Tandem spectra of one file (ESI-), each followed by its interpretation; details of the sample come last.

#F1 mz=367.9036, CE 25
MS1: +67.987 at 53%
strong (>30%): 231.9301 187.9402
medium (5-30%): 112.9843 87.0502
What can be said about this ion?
Likely inorganic or metal-containing ion. Eluted at 6.4 min.

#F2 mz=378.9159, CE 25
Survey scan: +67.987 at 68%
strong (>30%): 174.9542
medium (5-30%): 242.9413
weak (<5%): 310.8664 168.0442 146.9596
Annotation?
Likely inorganic or metal-containing ion. Eluted at 6.4 min.

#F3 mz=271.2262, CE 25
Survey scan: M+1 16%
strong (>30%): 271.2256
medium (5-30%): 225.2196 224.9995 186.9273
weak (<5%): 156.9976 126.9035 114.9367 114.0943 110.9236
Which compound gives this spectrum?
Ion formula probably C16H31O3-. Eluted at 6.4 min.

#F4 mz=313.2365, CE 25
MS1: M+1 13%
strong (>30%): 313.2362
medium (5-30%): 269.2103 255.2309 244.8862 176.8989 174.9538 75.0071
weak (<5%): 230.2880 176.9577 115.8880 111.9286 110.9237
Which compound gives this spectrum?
Ion formula probably C18H33O4-. Eluted at 6.4 min.

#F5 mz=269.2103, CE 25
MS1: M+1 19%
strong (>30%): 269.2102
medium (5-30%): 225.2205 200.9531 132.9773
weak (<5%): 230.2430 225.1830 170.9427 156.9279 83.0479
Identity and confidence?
Ion formula probably C16H29O3-. A better scan would help confirm this. Eluted at 6.4 min.

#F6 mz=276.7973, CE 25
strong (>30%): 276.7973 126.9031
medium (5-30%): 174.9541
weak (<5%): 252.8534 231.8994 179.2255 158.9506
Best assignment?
Likely inorganic or metal-containing ion. A better scan would help confirm this. Eluted at 6.4 min.

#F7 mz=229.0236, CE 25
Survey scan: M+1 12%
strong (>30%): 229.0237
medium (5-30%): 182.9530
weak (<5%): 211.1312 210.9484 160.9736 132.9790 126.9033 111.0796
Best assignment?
Likely inorganic or metal-containing ion. Eluted at 6.4 min.

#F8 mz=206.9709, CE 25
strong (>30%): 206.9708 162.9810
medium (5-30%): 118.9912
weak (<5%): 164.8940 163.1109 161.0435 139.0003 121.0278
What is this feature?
Likely inorganic or metal-containing ion. A better scan would help confirm this. Eluted at 6.4 min.

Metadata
Species: Mus musculus
Mass spectrometer: Thermo Q Exactive Plus Orbitrap
Study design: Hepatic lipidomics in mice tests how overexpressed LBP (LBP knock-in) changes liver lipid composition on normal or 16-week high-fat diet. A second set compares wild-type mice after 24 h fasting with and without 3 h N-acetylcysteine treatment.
Sample metadata: method: negative mode, reversed phase C18; treatment: normal diet; material: liver; genotype: LBP overexpression knock-in (LBP KI/KI); time: 16 weeks
Dataset: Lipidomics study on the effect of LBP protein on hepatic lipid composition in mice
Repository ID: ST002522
